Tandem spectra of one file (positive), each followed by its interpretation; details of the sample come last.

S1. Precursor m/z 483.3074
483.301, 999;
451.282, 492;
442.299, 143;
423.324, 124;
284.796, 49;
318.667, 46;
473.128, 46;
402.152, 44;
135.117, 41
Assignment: Best ion formula, uncertain: C28H44NaO5+. Another ion of the same compound would help confirm this. Estimated probability 0.57. It comes off at 505 s.
Annotated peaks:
- m/z 135.117 C10H15+
- m/z 451.282 C27H40NaO4+ (CH4O lost)

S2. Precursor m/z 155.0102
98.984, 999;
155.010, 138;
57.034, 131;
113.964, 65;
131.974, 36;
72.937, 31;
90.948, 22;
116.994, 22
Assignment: Composition C3H8O5P+; not identified further. Estimated probability 1.00. It comes off at 507 s.
Annotated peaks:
- m/z 57.034 C3H5O+ (H3PO4 lost)
- m/z 98.984 H4O4P+ (C3H4O lost)
- m/z 155.010 precursor
Ranked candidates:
- Glycerol 3-phosphate, O=P(O)(O)OCC(O)CO as [M+H-H2O]+ 30%
- glycerol 1,2-cyclic phosphate, O=P1(O)OCC(CO)O1 as [M+H]+ 4%
- not listed 66%

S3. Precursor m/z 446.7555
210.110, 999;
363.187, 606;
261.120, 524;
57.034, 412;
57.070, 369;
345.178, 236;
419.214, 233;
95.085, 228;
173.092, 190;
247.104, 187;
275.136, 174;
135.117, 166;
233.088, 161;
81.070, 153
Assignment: Low-mass fragments fit 173.092 C7H13N2O3+, 135.117 C10H15+, 95.085 C7H11+, 81.070 C6H9+, 57.034 C3H5O+. No formula scored well. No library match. It comes off at 508 s.

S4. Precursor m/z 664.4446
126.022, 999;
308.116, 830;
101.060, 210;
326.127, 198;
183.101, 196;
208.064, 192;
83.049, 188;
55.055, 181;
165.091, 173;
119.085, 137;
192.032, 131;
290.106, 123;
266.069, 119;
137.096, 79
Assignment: Low-mass fragments fit 165.091 C10H13O2+, 137.096 C9H13O+, 119.085 C9H11+, 101.060 C5H9O2+, 83.049 C5H7O+. Formula candidates: C34H66NO9S+, score 0.09. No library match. It comes off at 510 s.

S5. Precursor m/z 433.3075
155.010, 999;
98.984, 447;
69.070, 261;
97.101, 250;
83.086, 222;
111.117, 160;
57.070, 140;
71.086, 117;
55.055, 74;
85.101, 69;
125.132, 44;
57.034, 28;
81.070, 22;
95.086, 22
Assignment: Low-mass fragments fit 111.117 C8H15+, 97.101 C7H13+, 85.101 C6H13+, 83.086 C6H11+, 71.086 C5H11+, 69.070 C5H9+. Formula candidates: C23H46O5P+, score 0.43. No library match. It comes off at 511 s.

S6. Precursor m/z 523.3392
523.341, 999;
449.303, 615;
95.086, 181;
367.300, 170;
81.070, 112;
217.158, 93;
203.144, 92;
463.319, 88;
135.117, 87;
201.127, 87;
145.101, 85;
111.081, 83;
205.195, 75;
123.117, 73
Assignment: Precursor loses C2H4O2 to 463.319. Low-mass fragments fit 145.101 C11H13+, 135.117 C10H15+, 123.117 C9H15+, 111.081 C7H11O+, 95.086 C7H11+, 81.070 C6H9+. No formula scored well. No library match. It comes off at 512 s.

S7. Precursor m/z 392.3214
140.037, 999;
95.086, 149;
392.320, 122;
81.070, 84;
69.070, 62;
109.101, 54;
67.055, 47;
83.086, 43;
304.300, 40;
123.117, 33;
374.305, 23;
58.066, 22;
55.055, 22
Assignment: Low-mass fragments fit 109.101 C8H13+, 95.086 C7H11+, 81.070 C6H9+, 69.070 C5H9+. No formula scored well. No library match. It comes off at 513 s.

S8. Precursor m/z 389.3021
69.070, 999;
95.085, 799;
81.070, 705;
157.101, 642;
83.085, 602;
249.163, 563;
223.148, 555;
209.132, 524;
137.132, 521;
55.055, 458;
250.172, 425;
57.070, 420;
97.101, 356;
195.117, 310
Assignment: Low-mass fragments fit 157.101 C12H13+, 137.132 C10H17+, 97.101 C7H13+, 95.085 C7H11+, 83.085 C6H11+, 81.070 C6H9+, 69.070 C5H9+, 57.070 C4H9+. Formula candidates: C23H42NaO3+, score 0.09. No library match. It comes off at 514 s.

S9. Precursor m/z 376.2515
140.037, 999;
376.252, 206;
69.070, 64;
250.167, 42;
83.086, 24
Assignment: [M+H]+ of C19H37NO4S; a weak lead is 2-[[(Z)-hexadec-9-enoyl]-methylamino]ethanesulfonic acid, CCCCCCC=CCCCCCCCC(=O)N(C)CCS(=O)(=O)O or something close to it. Estimated probability 0.52. It comes off at 516 s.
Annotated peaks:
- m/z 69.070 C5H9+
- m/z 140.037 C3H10NO3S+
- m/z 376.252 precursor
Ranked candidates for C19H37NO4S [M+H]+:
- 2-[[(Z)-hexadec-9-enoyl]-methylamino]ethanesulfonic acid, CCCCCCC=CCCCCCCCC(=O)N(C)CCS(=O)(=O)O 45%
- not listed 55%

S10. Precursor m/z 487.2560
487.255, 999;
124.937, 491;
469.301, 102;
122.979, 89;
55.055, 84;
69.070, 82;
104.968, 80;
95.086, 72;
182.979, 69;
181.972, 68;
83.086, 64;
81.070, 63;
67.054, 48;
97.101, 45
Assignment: Low-mass fragments fit 97.101 C7H13+, 95.086 C7H11+, 83.086 C6H11+, 81.070 C6H9+, 69.070 C5H9+, 67.054 C5H7+. No formula scored well. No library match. It comes off at 524 s.

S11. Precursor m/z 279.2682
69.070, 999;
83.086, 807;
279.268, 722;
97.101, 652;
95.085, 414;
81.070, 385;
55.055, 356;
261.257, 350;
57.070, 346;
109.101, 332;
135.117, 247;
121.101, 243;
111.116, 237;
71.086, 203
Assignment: Composition C19H35O+; not identified further. Estimated probability 1.00. It comes off at 525 s.
Annotated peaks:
- m/z 55.055 C4H7+
- m/z 57.070 C4H9+
- m/z 69.070 C5H9+
- m/z 71.086 C5H11+
- m/z 81.070 C6H9+ (C13H26O lost)
- m/z 83.086 C6H11+ (C13H24O lost)
- m/z 95.085 C7H11+ (C12H24O lost)
- m/z 97.101 C7H13+ (C12H22O lost)
- m/z 109.101 C8H13+ (C11H22O lost)
- m/z 111.116 C8H15+ (C11H20O lost)
- m/z 135.117 C10H15+ (C9H20O lost)
- m/z 261.257 C19H33+ (H2O lost)
- m/z 279.268 precursor

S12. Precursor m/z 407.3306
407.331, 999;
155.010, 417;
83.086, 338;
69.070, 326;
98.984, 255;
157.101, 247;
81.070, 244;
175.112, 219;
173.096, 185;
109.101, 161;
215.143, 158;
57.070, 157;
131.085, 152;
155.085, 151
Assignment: Best ion formula, uncertain: C29H43O+. Another ion of the same compound would help confirm this. Estimated probability 0.64. It comes off at 525 s.
Annotated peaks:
- m/z 57.070 C4H9+
- m/z 69.070 C5H9+
- m/z 81.070 C6H9+
- m/z 83.086 C6H11+
- m/z 109.101 C8H13+
- m/z 131.085 C10H11+
- m/z 155.085 C12H11+
- m/z 157.101 C12H13+
- m/z 173.096 C12H13O+
- m/z 175.112 C12H15O+
- m/z 215.143 C15H19O+ (C14H24 lost)
- m/z 407.331 precursor

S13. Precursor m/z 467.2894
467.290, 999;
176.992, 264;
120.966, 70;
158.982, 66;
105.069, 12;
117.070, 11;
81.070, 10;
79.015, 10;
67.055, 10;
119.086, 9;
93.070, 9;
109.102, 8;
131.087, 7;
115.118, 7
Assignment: Formula candidates: C24H45NaO5P+, score 0.15. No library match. It comes off at 534 s.

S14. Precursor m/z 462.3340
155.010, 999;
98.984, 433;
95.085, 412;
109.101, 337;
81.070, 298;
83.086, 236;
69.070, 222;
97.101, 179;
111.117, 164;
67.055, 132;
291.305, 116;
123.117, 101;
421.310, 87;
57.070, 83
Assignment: Low-mass fragments fit 123.117 C9H15+, 111.117 C8H15+, 109.101 C8H13+, 97.101 C7H13+, 95.085 C7H11+, 83.086 C6H11+, 81.070 C6H9+, 69.070 C5H9+, 67.055 C5H7+. Formula candidates: C24H49NO5P+, score 0.30. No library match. It comes off at 542 s.

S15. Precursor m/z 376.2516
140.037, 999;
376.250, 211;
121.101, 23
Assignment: [M+H]+ of C19H37NO4S; a weak lead is 2-[[(Z)-hexadec-9-enoyl]-methylamino]ethanesulfonic acid, CCCCCCC=CCCCCCCCC(=O)N(C)CCS(=O)(=O)O or something close to it. Estimated probability 0.52. It comes off at 542 s.
Annotated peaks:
- m/z 140.037 C3H10NO3S+
- m/z 376.250 precursor
Ranked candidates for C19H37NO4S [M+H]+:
- 2-[[(Z)-hexadec-9-enoyl]-methylamino]ethanesulfonic acid, CCCCCCC=CCCCCCCCC(=O)N(C)CCS(=O)(=O)O 45%
- not listed 55%

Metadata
Source given for the study: environmental samples
Acquired on: Q Exactive
Method: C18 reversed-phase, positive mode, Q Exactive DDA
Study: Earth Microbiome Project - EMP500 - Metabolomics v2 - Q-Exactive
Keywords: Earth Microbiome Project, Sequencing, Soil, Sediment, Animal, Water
